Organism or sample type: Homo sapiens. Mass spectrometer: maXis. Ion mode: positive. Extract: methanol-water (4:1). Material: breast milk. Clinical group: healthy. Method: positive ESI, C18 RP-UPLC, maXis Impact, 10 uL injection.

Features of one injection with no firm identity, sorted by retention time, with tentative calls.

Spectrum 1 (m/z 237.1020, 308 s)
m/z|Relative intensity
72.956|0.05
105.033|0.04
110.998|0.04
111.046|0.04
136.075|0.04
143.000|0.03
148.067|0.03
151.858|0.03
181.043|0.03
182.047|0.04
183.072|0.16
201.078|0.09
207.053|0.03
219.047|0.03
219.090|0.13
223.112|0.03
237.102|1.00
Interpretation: Tentative composition C15H13N2O+. This scan alone may not settle the call.

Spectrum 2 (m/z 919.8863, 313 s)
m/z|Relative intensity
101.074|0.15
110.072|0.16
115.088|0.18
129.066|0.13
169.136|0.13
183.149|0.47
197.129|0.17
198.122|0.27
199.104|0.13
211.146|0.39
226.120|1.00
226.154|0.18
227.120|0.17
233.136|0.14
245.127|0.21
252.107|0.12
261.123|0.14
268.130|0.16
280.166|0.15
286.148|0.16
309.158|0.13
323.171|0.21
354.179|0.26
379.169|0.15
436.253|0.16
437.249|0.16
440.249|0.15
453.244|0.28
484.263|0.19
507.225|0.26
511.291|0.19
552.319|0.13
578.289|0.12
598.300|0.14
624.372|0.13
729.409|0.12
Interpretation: By mass alone: 129.066 C5H9N2O2+. Formula: undetermined. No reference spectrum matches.

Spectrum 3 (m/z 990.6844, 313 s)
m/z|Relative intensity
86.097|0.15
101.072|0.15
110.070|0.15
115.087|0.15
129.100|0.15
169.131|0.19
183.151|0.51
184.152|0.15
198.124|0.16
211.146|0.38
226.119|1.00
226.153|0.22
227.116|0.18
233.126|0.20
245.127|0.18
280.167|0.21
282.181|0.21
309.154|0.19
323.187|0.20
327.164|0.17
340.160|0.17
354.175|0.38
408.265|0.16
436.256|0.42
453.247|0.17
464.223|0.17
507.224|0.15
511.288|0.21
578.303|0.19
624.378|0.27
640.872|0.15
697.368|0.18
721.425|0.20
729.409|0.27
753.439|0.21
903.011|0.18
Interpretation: By mass alone: 115.087 C5H11N2O+, 101.072 C4H9N2O+, 86.097 C5H12N+. Formula: undetermined. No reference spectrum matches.
